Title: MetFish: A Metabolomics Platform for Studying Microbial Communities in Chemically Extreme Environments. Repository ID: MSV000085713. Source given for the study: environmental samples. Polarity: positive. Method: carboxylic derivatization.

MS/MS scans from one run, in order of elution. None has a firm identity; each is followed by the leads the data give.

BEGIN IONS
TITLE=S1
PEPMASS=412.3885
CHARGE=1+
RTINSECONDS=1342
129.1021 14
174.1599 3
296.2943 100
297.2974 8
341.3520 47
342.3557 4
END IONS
Best ion formula, uncertain: C24H50N3O2+. Estimated probability 0.88.
Annotated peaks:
  m/z 341.3520 C21H45N2O+ (loss of C3H5NO)
  m/z 296.2943 C19H38NO+ (loss of C5H12N2O)
  m/z 129.1021 C6H13N2O+

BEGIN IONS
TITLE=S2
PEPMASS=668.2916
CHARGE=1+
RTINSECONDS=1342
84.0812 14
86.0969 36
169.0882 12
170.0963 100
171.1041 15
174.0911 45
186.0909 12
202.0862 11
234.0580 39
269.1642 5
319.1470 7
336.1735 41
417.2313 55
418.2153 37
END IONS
Likely formula C34H45N5O5S2 ([M+H]+, ion C34H46N5O5S2+). Estimated probability 0.85.
Ranked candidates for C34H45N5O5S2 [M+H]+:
  0.21 CN(C)c1cccc2c(S(=O)(=O)NCCCCCNC(=O)CCCCNS(=O)(=O)c3cccc4c(N(C)C)cccc34)cccc12 (in silico)
  0.79 none of these
Annotated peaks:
  m/z 336.1735 C17H26N3O2S+
  m/z 234.0580 C12H12NO2S+
  m/z 202.0862 C12H12NO2+
  m/z 186.0909 C12H12NO+
  m/z 174.0911 C11H12NO+
  m/z 171.1041 C12H13N+•
  m/z 170.0963 C12H12N+
  m/z 169.0882 C12H11N+•
  m/z 86.0969 C5H12N+
  m/z 84.0812 C5H10N+

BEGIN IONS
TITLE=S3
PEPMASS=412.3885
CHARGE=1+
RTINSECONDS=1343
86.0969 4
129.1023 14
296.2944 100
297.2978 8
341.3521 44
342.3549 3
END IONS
Best ion formula, uncertain: C24H50N3O2+. Estimated probability 0.88.
Annotated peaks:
  m/z 341.3521 C21H45N2O+ (loss of C3H5NO)
  m/z 296.2944 C19H38NO+ (loss of C5H12N2O)
  m/z 129.1023 C6H13N2O+

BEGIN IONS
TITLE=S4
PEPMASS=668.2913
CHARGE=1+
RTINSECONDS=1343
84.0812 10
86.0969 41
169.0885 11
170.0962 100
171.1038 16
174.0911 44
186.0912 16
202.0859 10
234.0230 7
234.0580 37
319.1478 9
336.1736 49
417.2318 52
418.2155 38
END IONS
Likely formula C34H45N5O5S2 ([M+H]+, ion C34H46N5O5S2+). Estimated probability 0.85.
Ranked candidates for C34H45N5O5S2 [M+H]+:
  0.21 CN(C)c1cccc2c(S(=O)(=O)NCCCCCNC(=O)CCCCNS(=O)(=O)c3cccc4c(N(C)C)cccc34)cccc12 (in silico)
  0.79 none of these
Annotated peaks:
  m/z 417.2318 C22H33N4O2S+
  m/z 336.1736 C17H26N3O2S+
  m/z 234.0580 C12H12NO2S+
  m/z 202.0859 C12H12NO2+
  m/z 186.0912 C12H12NO+
  m/z 174.0911 C11H12NO+
  m/z 171.1038 C12H13N+•
  m/z 170.0962 C12H12N+
  m/z 169.0885 C12H11N+•
  m/z 86.0969 C5H12N+
  m/z 84.0812 C5H10N+

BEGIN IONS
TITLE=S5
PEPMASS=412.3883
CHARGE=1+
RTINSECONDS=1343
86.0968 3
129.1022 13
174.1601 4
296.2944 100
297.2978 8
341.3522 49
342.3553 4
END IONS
Best ion formula, uncertain: C24H50N3O2+. Estimated probability 0.88.
Annotated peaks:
  m/z 341.3522 C21H45N2O+ (loss of C3H5NO)
  m/z 296.2944 C19H38NO+ (loss of C5H12N2O)
  m/z 129.1022 C6H13N2O+

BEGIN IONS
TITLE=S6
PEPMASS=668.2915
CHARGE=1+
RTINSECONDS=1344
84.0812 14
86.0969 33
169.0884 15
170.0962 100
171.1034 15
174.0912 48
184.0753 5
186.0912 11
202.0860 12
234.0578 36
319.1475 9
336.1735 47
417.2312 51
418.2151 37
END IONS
Likely formula C34H45N5O5S2 ([M+H]+, ion C34H46N5O5S2+). Estimated probability 0.85.
Ranked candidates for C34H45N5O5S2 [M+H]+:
  0.21 CN(C)c1cccc2c(S(=O)(=O)NCCCCCNC(=O)CCCCNS(=O)(=O)c3cccc4c(N(C)C)cccc34)cccc12 (in silico)
  0.79 none of these
Annotated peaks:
  m/z 336.1735 C17H26N3O2S+
  m/z 202.0860 C12H12NO2+
  m/z 186.0912 C12H12NO+
  m/z 174.0912 C11H12NO+
  m/z 170.0962 C12H12N+
  m/z 169.0884 C12H11N+•
  m/z 86.0969 C5H12N+
  m/z 84.0812 C5H10N+

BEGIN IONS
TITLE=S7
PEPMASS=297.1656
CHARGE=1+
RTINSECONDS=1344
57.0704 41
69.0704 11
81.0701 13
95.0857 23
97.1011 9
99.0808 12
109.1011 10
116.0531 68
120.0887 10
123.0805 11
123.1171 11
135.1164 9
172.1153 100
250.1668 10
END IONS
Low-mass fragments fit 135.1164 C10H15+, 123.1171 C9H15+, 109.1011 C8H13+, 99.0808 C6H11O+, 97.1011 C7H13+, 95.0857 C7H11+, 81.0701 C6H9+, 69.0704 C5H9+, 57.0704 C4H9+.

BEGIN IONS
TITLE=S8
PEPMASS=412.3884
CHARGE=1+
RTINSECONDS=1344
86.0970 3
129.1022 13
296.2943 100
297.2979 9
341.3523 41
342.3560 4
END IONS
Best ion formula, uncertain: C24H50N3O2+. Estimated probability 0.88.
Annotated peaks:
  m/z 341.3523 C21H45N2O+ (loss of C3H5NO)
  m/z 296.2943 C19H38NO+ (loss of C5H12N2O)
  m/z 129.1022 C6H13N2O+

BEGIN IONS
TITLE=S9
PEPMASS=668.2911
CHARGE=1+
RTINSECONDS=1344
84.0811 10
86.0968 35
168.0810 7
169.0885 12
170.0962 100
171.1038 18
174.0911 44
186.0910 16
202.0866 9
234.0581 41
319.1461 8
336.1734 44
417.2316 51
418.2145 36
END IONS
Likely formula C34H45N5O5S2 ([M+H]+, ion C34H46N5O5S2+). Estimated probability 0.85.
Ranked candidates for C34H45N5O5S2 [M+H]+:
  0.21 CN(C)c1cccc2c(S(=O)(=O)NCCCCCNC(=O)CCCCNS(=O)(=O)c3cccc4c(N(C)C)cccc34)cccc12 (in silico)
  0.79 none of these
Annotated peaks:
  m/z 417.2316 C22H33N4O2S+
  m/z 319.1461 C20H19N2O2+
  m/z 234.0581 C12H12NO2S+
  m/z 202.0866 C12H12NO2+
  m/z 186.0910 C12H12NO+
  m/z 174.0911 C11H12NO+
  m/z 171.1038 C12H13N+•
  m/z 170.0962 C12H12N+
  m/z 169.0885 C12H11N+•
  m/z 86.0968 C5H12N+
  m/z 84.0811 C5H10N+

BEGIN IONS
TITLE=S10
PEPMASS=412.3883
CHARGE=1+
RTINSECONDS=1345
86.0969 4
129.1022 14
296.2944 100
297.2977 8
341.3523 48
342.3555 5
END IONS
Best ion formula, uncertain: C24H50N3O2+. Estimated probability 0.88.
Annotated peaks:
  m/z 341.3523 C21H45N2O+ (loss of C3H5NO)
  m/z 296.2944 C19H38NO+ (loss of C5H12N2O)
  m/z 129.1022 C6H13N2O+

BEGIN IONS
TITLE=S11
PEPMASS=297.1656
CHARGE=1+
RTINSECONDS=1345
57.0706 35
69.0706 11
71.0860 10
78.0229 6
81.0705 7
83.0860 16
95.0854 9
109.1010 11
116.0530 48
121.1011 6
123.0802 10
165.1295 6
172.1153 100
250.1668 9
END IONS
Best ion formula, uncertain: C14H26NaO5+. This spectrum alone may not be enough to confirm it.

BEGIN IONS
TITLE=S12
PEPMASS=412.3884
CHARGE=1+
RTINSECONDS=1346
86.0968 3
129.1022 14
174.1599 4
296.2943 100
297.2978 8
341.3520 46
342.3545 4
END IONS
Best ion formula, uncertain: C24H50N3O2+. Estimated probability 0.88.
Annotated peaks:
  m/z 341.3520 C21H45N2O+ (loss of C3H5NO)
  m/z 296.2943 C19H38NO+ (loss of C5H12N2O)
  m/z 129.1022 C6H13N2O+

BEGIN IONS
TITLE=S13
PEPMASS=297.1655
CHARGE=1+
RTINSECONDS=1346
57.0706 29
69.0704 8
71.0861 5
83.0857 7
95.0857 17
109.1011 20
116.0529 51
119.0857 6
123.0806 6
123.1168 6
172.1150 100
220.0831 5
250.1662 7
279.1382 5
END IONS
Low-mass fragments fit 123.1168 C9H15+, 119.0857 C9H11+, 109.1011 C8H13+, 95.0857 C7H11+, 83.0857 C6H11+, 71.0861 C5H11+, 69.0704 C5H9+, 57.0706 C4H9+.

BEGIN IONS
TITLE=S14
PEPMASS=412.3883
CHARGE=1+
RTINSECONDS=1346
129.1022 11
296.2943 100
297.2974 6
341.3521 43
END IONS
Best ion formula, uncertain: C24H50N3O2+. Estimated probability 0.88.
Annotated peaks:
  m/z 341.3521 C21H45N2O+ (loss of C3H5NO)
  m/z 296.2943 C19H38NO+ (loss of C5H12N2O)
  m/z 129.1022 C6H13N2O+

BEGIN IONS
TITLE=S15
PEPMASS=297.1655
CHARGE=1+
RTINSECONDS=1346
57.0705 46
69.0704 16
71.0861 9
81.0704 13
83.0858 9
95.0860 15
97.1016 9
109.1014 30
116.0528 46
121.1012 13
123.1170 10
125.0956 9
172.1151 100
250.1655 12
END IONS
Low-mass fragments fit 123.1170 C9H15+, 121.1012 C9H13+, 109.1014 C8H13+, 97.1016 C7H13+, 95.0860 C7H11+, 83.0858 C6H11+, 81.0704 C6H9+, 71.0861 C5H11+, 69.0704 C5H9+, 57.0705 C4H9+.
